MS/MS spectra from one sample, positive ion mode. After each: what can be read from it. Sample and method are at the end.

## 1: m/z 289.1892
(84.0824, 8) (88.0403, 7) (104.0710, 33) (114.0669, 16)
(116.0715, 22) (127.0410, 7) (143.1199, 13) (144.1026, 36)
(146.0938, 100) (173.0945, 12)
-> Fragments with one fitting formula: 116.0715 C5H10NO2+, 104.0710 C4H10NO2+, 88.0403 C3H6NO2+, 84.0824 C5H10N+. Ranked ion formulas (unconfirmed): C12H25N4O4+ (96% of fragment height). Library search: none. Observed at 0.3 min.

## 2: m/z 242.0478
(84.0810, 80) [C5H10N+] (128.1077, 42) (132.0649, 18) [C5H10NO3+] (139.0253, 81)
(144.1033, 32) (152.0333, 22) [C5H7NNaO3+ (loss of C3H6OS)] (168.1023, 24) (183.0527, 20)
(196.0985, 100) (213.1606, 17)
-> Likely formula C8H13NO4S ([M+Na]+, ion C8H13NNaO4S+). Class: Carboxylic acids and derivatives. This ion alone may not settle the call. (p = 0.86). Observed at 0.4 min.

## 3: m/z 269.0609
(124.0220, 4) [C6H6NS+] (136.0414, 3) (152.0190, 14) [C7H6NOS+] (180.0126, 100) [C8H6NO2S+ (loss of C3H7NO2)]
(181.0174, 10) (182.0092, 4)
-> Likely formula C11H12N2O4S ([M+H]+, ion C11H13N2O4S+). (p = 0.71). Observed at 0.5 min.

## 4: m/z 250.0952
(103.0553, 6) (119.0353, 3) (120.0819, 59) [C8H10N+] (121.0843, 6)
(124.0804, 3) (131.0475, 3) (136.0632, 100) [C5H6N5+] (137.0475, 38) [C5H5N4O+]
(138.0537, 3) (166.0862, 9)
-> Tentative composition C10H12N5O3+. This ion alone may not settle the call. (p = 0.83). Observed at 0.5 min.

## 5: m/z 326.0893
(134.0612, 15) [C8H8NO+] (141.0194, 14) [C6H5O4+] (150.0566, 100) [C8H8NO2+] (174.0229, 9)
(233.0414, 13) (246.0458, 23) (261.0353, 26) (264.0068, 12)
(279.9982, 14) (308.0295, 17)
-> Likely formula C14H15NO8 ([M+H]+, ion C14H16NO8+). Class: Organooxygen compounds. (p = 0.89). Observed at 1.6 min.

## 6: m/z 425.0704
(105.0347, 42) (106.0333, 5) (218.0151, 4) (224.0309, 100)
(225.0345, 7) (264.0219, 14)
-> Ranked ion formulas (unconfirmed): C14H21N2O9S2+ (100% of fragment height). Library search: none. Observed at 1.7 min.

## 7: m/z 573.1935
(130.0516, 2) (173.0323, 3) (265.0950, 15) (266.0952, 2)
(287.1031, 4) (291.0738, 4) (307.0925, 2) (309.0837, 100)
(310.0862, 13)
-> Ranked ion formulas (unconfirmed): C24H33N2O14+ (97% of fragment height). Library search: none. Observed at 2.0 min.

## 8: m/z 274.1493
(91.0548, 18) [C7H7+] (93.0706, 32) [C7H9+] (95.0871, 13) [C7H11+] (97.0661, 21) [C6H9O+]
(105.0703, 7) [C8H9+] (107.0872, 77) [C8H11+] (109.1022, 20) [C8H13+] (119.0910, 6) [C6H15S+]
(135.1187, 100) [C10H15+] (153.1277, 9) [C10H17O+]
-> Tentative composition C13H24NO3S+. (p = 0.73). Observed at 2.2 min.

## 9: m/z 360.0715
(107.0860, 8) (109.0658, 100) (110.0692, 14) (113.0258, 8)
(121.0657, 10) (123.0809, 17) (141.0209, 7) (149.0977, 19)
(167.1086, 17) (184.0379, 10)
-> Losses from the precursor: C6H8O6 to 184.0379. Fragments with one fitting formula: 113.0258 C5H5O3+. Ranked ion formulas (unconfirmed): C15H15NNaO8+ (90% of fragment height). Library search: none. Observed at 2.4 min.

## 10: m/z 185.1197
(79.0548, 7) [C6H7+] (81.0709, 11) [C6H9+] (91.0546, 36) [C7H7+ (loss of C3H10O3)] (94.0427, 15)
(105.0724, 8) [C8H9+ (loss of C2H8O3)] (107.0517, 14) [C7H7O+ (loss of C3H10O2)] (109.0659, 100) [C7H9O+ (loss of C3H8O2)] (121.0664, 60) [C8H9O+ (loss of C2H8O2)]
(121.1019, 9) [C9H13+ (loss of CH2O2 + H2O)] (123.0799, 7) [C8H11O+ (loss of C2H6O2)]
-> Likely formula C10H16O3 ([M+H]+, ion C10H17O3+). (p = 0.87). Observed at 2.5 min.

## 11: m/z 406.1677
(157.1019, 36) (195.1176, 35) (199.1496, 61) (213.1653, 51)
(225.1658, 41) (251.1816, 100) (268.2080, 43) [C17H27NNa+] (269.1913, 46) [C17H26NaO+]
(286.2177, 42) [C17H29NNaO+] (308.2001, 93) [C19H27NNaO+ (loss of H2O4S)]
-> Likely formula C19H29NO5S ([M+Na]+, ion C19H29NNaO5S+). Class: Steroids and steroid derivatives. This ion alone may not settle the call. (p = 0.80). Observed at 2.7 min.

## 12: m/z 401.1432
(95.0870, 14) [C7H11+] (123.0813, 13) [C8H11O+] (137.0978, 9) [C9H13O+] (149.0970, 12) [C10H13O+]
(189.1297, 6) [C13H17O+] (207.0644, 9) [C9H12NaO4+] (207.1374, 6) (225.1110, 100) [C10H18NaO4+]
(226.1113, 9) (401.1404, 9)
-> Tentative composition C16H26NaO10+. This ion alone may not settle the call. (p = 0.55). Observed at 2.8 min.

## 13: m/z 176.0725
(103.0549, 15) [C8H7+ (loss of C2H3NO2)] (104.0521, 4) (105.0450, 3) (119.0625, 6)
(120.0703, 9) (128.0506, 5) [C9H6N+ (loss of CH4O2)] (130.0666, 100) [C9H8N+ (loss of CH2O2)] (131.0704, 16)
(133.0772, 31) (134.0849, 14)
-> Likely formula C10H9NO2 ([M+H]+, ion C10H10NO2+). A better scan would help confirm this. (p = 0.92). Observed at 2.9 min.

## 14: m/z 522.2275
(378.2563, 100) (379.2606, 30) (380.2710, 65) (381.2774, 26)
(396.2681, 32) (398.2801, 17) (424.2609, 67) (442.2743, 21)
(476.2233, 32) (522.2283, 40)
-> Losses from the precursor: CH2O2 to 476.2233, SO3 to 442.2743. Formula: undetermined. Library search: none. Observed at 3.0 min.

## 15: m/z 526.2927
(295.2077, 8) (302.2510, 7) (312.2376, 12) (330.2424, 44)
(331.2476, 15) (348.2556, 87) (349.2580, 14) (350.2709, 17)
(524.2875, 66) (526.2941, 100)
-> Ranked ion formulas (unconfirmed): C27H45NO7P+ (97% of fragment height). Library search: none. Observed at 3.3 min.

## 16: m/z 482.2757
(201.1656, 81) [C15H21+] (215.1813, 33) [C16H23+] (219.1756, 19) [C15H23O+] (253.1963, 58) [C19H25+]
(270.2224, 23) [C19H28N+] (271.2071, 69) [C19H27O+] (272.2113, 21) (288.2338, 53) [C19H30NO+]
(306.2449, 99) [C19H32NO2+] (482.2754, 100) [C25H40NO8+ precursor]
-> Likely formula C25H39NO8 ([M+H]+, ion C25H40NO8+). (p = 0.87). Observed at 3.3 min.

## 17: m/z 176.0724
(103.0553, 14) [C8H7+ (loss of C2H3NO2)] (104.0536, 2) (128.0500, 2) (130.0664, 100) [C9H8N+ (loss of CH2O2)]
(131.0707, 12)
-> Tentatively Indole-3-acetic acid, O=C(O)Cc1c[nH]c2ccccc12 (C10H9NO2, [M+H]+). A better scan would help confirm this. (p = 0.58). Observed at 3.5 min.
Possible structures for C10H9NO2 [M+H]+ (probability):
- Indole-3-acetic acid, O=C(O)Cc1c[nH]c2ccccc12 58%
- something else 42%

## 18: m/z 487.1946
(138.0574, 9) (163.0012, 7) [C6H4NaO4+] (197.0829, 71) [C10H13O4+] (198.0882, 6)
(199.0224, 39) [C6H8NaO6+] (269.1125, 6) (293.1387, 12) (311.1639, 38) [C18H24NaO3+]
(312.1656, 7) (487.1948, 100) [C24H32NaO9+ precursor]
-> [M+Na]+ of C24H32O9; a weak lead is 16-Glucuronide-estriol, CC12CCC3c4ccc(O)cc4CCC3C1CC(OC1OC(C(=O)O)C(O)C(O)C1O)C2O or something close to it. (p = 0.57). Observed at 3.6 min.
Possible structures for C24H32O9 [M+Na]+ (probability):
- 16-Glucuronide-estriol, CC12CCC3c4ccc(O)cc4CCC3C1CC(OC1OC(C(=O)O)C(O)C(O)C1O)C2O 57%
- something else 43%

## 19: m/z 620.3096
(126.0560, 54) [C6H8NO2+] (138.0565, 62) [C7H8NO2+] (144.0664, 26) [C6H10NO3+] (168.0660, 29) [C8H10NO3+]
(186.0781, 25) [C8H12NO4+] (204.0884, 100) [C8H14NO5+] (475.9933, 19) (477.9922, 20)
(540.0065, 70) (558.0182, 24)
-> Tentative composition C32H46NO11+. (p = 0.62). Observed at 3.8 min.

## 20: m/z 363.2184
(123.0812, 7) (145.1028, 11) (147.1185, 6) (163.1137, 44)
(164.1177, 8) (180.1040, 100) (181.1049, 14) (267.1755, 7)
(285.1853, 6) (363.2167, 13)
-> Tentative composition C21H31O5+. Much of the strong signal is not assigned to this ion. Observed at 3.9 min.

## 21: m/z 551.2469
(199.0255, 7) [C8H7O6+] (213.0396, 10) (221.0059, 5) [C8H6NaO6+] (373.2384, 14)
(375.2153, 100) [C20H32NaO5+] (376.2207, 29) (377.1221, 5) [C17H22NaO8+] (377.1650, 5)
(377.2275, 7) (549.2625, 7)
-> Tentative composition C26H40NaO11+. (p = 0.56). Observed at 3.9 min.

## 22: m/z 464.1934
(137.0616, 15) [C8H9O2+] (203.0721, 100) [C12H11O3+] (204.0768, 14) (253.1948, 12) [C19H25+]
(255.2160, 11) [C19H27+] (288.1604, 73) [C17H22NO3+] (289.1675, 15) [C14H25O6+] (337.2547, 17)
(405.2584, 19) (412.2869, 14)
-> Tentative composition C23H30NO9+. (p = 0.52). Observed at 4.2 min.

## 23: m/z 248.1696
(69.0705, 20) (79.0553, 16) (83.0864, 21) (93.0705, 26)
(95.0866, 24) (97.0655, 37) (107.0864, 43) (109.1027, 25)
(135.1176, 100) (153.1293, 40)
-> Ranked ion formulas (unconfirmed): C12H26NO2S+ (90% of fragment height). If right, neutral C12H25NO2S, [M+H]+. Under C12H26NO2S+: peaks explained: 153.1293 C10H17O+, 135.1176 C10H15+, 109.1027 C8H13+, 107.0864 C8H11+, 97.0655 C6H9O+, 95.0866 C7H11+, 93.0705 C7H9+, 83.0864 C6H11+, 79.0553 C6H7+, 69.0705 C5H9+. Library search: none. Observed at 4.4 min.

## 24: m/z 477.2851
(95.0864, 27) [C7H11+] (147.1190, 17) [C11H15+] (149.0982, 24) [C10H13O+] (173.1347, 20) [C13H17+]
(175.1489, 18) [C13H19+] (201.1664, 25) [C15H21+] (283.2439, 100) [C21H31+] (284.2453, 31)
(287.1613, 21) (299.1528, 20) [C15H23O6+]
-> Tentative composition C27H41O7+. Class: Steroids and steroid derivatives. (p = 0.65). Observed at 4.5 min.
Possible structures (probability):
- CC(OC1OC(C(=O)O)C(O)C(O)C1O)C1CCC2C3CC(O)C4CC(O)CCC4(C)C3CCC12C as [M+H-2H2O]+ 6%
- CC(=O)C1CCC2C3CCC4CC(OC5OC(C(=O)O)C(O)C(O)C5O)CCC4(C)C3CCC12C as [M+H-H2O]+ (in silico) 5%
- something else 89%

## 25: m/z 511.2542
(229.1965, 27) [C17H25+] (253.1958, 29) [C19H25+] (271.2066, 100) [C19H27O+] (272.2119, 24)
(289.2178, 24) [C19H29O2+] (299.2021, 48) [C20H27O2+] (299.2368, 28) [C21H31O+] (317.2123, 22) [C20H29O3+]
(335.2228, 66) [C20H31O4+] (336.2262, 14)
-> Tentative composition C26H39O10+. (p = 0.70). Observed at 4.5 min.

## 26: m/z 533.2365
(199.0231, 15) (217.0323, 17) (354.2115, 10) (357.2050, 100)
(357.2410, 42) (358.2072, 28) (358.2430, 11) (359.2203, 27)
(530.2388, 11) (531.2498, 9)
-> Losses from the precursor: C6H8O6 to 357.2050. Ranked ion formulas (unconfirmed): C23H37N2O12+ (83% of fragment height). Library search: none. Observed at 4.5 min.

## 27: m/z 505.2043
(141.0214, 5) [C6H5O4+] (199.0219, 5) (271.2046, 12) [C17H28NaO+] (295.2074, 21)
(313.2186, 25) (329.1738, 100) [C18H26NaO4+] (330.1773, 23) (331.1913, 4)
(331.2284, 45) (505.2042, 34) [C24H34NaO10+ precursor]
-> Likely formula C24H34O10 ([M+Na]+, ion C24H34NaO10+). (p = 0.77). Observed at 4.6 min.

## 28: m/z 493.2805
(161.1340, 16) [C12H17+] (165.0927, 15) [C10H13O2+] (255.2121, 19) [C19H27+] (271.2032, 16)
(281.2284, 55) [C21H29+] (282.2325, 15) (283.2450, 23) [C21H31+] (299.2384, 100) [C21H31O+]
(300.2431, 26) (317.2494, 35) [C21H33O2+]
-> Tentative composition C27H41O8+. Class: Steroids and steroid derivatives. (p = 0.73). Observed at 4.6 min.
Possible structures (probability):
- CC(=O)C1CCC2C3CC=C4CC(OC5OC(C(=O)O)C(O)C(O)C5O)CCC4(C)C3CCC12C as [M+H]+ (in silico) 9%
- 17alpha-hydroxypregnanolone glucuronide, CC(=O)C1(O)CCC2C3CCC4CC(OC5OC(C(=O)O)C(O)C(O)C5O)CCC4(C)C3CCC21C as [M+H-H2O]+ 3%
- something else 88%

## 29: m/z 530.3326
(135.1194, 28) [C10H15+] (141.0198, 100) [C6H5O4+] (151.1131, 19) [C10H15O+] (199.0218, 23)
(283.2431, 75) [C21H31+] (284.2475, 19) (301.2549, 51) [C21H33O+] (355.2281, 24)
(357.2421, 32) (359.2584, 25)
-> Likely formula C27H44O9 ([M+NH4]+, ion C27H48NO9+). Class: Steroids and steroid derivatives. (p = 0.88). Observed at 4.7 min.
Possible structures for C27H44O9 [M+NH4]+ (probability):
- Pregnanetriol 3a-O-b-glucuronide, CC(O)C1(O)CCC2C3CCC4CC(OC5OC(C(=O)O)C(O)C(O)C5O)CCC4(C)C3CCC21C 13%
- CC12CCC(O)CC1CCC1C2CCC2(C)C(C(CO)OC3OC(C(=O)O)C(O)C(O)C3O)CCC12 4%
- something else 83%

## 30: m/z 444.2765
(173.0990, 4) [C12H13O+] (185.1338, 4) (209.1188, 100) [C12H17O3+] (210.1232, 18)
(227.1442, 8) [C16H19O+] (251.1291, 13) [C14H19O4+] (265.1788, 9) (333.2205, 6) [C24H29O+]
(367.1398, 11) (426.2629, 6) [C26H36NO4+ (loss of H2O)]
-> Composition C26H38NO5+; not identified further. Class: Steroids and steroid derivatives. A better scan would help confirm this. (p = 0.94). Observed at 4.8 min.

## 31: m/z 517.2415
(149.1342, 16) [C11H17+] (163.0021, 13) [C6H4NaO4+] (175.1497, 19) [C13H19+] (189.1660, 17) [C14H21+]
(199.0230, 100) [C6H8NaO6+] (203.1811, 13) (217.0337, 23) (285.2596, 69)
(286.2635, 22) (517.2484, 15) [C26H38NaO9+ precursor]
-> Likely formula C26H38O9 ([M+Na]+, ion C26H38NaO9+). This ion alone may not settle the call. (p = 0.81). Observed at 5.1 min.

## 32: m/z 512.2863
(135.1186, 12) [C10H15+] (141.0203, 17) [C6H5O4+] (149.1342, 17) [C11H17+] (163.1496, 9) [C12H19+]
(175.1499, 17) [C13H19+] (189.1653, 16) [C14H21+] (203.1814, 12) [C15H23+] (285.2597, 100) [C21H33+]
(286.2635, 15) (337.2369, 20) [C20H33O4+]
-> Likely formula C26H38O9 ([M+NH4]+, ion C26H42NO9+). A better scan would help confirm this. (p = 0.83). Observed at 5.1 min.

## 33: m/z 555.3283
(135.1186, 10) [C10H15+] (141.0199, 10) [C6H5O4+] (173.1351, 7) [C13H17+] (201.1648, 10) [C15H21+]
(219.1788, 7) [C15H23O+] (257.2284, 15) [C19H29+] (283.2440, 100) (284.2477, 20)
(301.2549, 83) (302.2592, 27)
-> Likely formula C28H43NO9 ([M+NH4]+, ion C28H47N2O9+). (p = 0.72). Observed at 5.2 min.
Possible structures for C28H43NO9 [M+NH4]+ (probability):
- CC(=O)C1CCC2C3CCC4CC(OC(=O)NC5OC(C(=O)O)C(O)C(O)C5O)CCC4(C)C3CCC12C (in silico) 13%
- something else 87%

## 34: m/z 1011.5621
(199.0236, 22) (301.2565, 2) (319.2660, 2) (341.2459, 10) [C21H34NaO2+]
(342.2522, 2) (359.2602, 6) (517.2781, 100) (518.2823, 32)
(519.2817, 7)
-> Tentative composition C54H84NaO16+. This ion alone may not settle the call. (p = 0.66). Observed at 5.3 min.

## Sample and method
Organism or sample type: Homo sapiens
Mass spectrometer: maXis
Preparation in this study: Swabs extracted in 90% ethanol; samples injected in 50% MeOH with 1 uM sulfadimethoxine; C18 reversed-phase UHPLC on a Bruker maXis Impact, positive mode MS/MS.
Treatment: after probiotic supplement
Method: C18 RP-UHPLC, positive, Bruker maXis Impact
Material: urine
Clinical group: pregnant
Title: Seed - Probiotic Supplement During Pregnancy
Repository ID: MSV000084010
